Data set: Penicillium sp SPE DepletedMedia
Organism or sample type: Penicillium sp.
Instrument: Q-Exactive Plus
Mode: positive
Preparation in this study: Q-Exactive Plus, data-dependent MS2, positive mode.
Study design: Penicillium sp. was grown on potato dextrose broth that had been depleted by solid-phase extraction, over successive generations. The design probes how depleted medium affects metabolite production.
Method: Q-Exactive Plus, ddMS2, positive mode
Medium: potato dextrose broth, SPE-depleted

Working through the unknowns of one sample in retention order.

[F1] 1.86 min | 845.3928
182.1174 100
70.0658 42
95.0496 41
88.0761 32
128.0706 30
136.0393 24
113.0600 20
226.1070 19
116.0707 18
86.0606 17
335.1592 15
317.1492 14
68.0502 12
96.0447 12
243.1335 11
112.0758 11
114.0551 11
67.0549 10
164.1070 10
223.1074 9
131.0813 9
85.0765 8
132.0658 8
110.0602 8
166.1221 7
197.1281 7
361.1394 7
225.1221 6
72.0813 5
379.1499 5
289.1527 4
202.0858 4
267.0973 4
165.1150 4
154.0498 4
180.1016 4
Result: Low-mass fragments fit 95.0496 C6H7O+, 88.0761 C4H10NO+, 70.0658 C4H8N+. Possible markers: 70.0658 (proline immonium).

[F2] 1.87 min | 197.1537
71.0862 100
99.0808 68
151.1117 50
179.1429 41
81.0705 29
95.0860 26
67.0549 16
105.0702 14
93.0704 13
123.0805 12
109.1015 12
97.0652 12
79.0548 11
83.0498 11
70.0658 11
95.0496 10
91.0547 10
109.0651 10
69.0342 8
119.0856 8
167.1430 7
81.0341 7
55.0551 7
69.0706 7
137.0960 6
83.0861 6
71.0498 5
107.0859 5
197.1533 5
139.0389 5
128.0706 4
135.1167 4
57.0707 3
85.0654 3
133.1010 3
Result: Possibly a dimer of the ion at 99.0808. Low-mass fragments fit 99.0808 C6H11O+, 81.0705 C6H9+, 71.0862 C5H11+.

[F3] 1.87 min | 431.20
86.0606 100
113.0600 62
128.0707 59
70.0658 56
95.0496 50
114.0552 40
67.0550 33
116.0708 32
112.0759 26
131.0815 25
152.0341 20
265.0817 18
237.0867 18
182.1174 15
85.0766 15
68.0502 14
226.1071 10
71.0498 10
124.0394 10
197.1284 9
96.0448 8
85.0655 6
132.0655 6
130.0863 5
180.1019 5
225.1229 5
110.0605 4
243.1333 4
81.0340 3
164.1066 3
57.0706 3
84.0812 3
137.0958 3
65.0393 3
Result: Low-mass fragments fit 128.0707 C6H10NO2+, 113.0600 C6H9O2+, 86.0606 C4H8NO+.

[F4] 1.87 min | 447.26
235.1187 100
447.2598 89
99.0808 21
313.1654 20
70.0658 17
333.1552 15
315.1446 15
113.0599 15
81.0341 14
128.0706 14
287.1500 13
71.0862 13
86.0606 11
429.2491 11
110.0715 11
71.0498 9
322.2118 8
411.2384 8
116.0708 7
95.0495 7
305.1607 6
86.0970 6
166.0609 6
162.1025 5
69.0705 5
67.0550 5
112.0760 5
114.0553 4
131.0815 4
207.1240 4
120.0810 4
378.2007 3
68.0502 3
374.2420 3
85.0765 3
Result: Low-mass fragments fit 113.0599 C6H9O2+, 99.0808 C6H11O+, 70.0658 C4H8N+. Possible markers: 70.0658 (proline immonium).

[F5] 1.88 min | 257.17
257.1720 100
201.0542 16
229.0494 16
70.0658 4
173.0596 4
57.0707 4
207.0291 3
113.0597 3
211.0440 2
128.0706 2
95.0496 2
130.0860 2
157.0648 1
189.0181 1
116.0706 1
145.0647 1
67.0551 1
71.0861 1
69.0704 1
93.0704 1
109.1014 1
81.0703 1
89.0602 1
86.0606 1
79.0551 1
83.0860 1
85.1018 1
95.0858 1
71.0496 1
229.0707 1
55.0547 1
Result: Low-mass fragments fit 95.0496 C6H7O+, 71.0861 C5H11+, 70.0658 C4H8N+. Possible markers: 70.0658 (proline immonium).

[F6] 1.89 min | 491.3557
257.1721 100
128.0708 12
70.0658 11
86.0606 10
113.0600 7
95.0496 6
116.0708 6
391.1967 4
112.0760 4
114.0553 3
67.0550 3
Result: Low-mass fragments fit 128.0708 C6H10NO2+, 86.0606 C4H8NO+, 70.0658 C4H8N+.

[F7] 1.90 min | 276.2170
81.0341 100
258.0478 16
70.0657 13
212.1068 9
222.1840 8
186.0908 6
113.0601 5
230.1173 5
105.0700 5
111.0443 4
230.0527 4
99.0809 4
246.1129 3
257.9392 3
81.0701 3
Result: Low-mass fragments fit 70.0657 C4H8N+.

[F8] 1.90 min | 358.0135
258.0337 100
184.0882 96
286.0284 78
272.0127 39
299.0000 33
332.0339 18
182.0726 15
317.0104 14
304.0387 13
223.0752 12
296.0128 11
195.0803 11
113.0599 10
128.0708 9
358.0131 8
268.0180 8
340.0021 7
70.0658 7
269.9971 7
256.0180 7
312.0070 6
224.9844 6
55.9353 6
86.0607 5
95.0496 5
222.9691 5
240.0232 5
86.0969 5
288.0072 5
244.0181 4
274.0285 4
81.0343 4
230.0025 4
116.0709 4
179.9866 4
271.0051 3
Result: Low-mass fragments fit 128.0708 C6H10NO2+, 113.0599 C6H9O2+, 70.0658 C4H8N+.
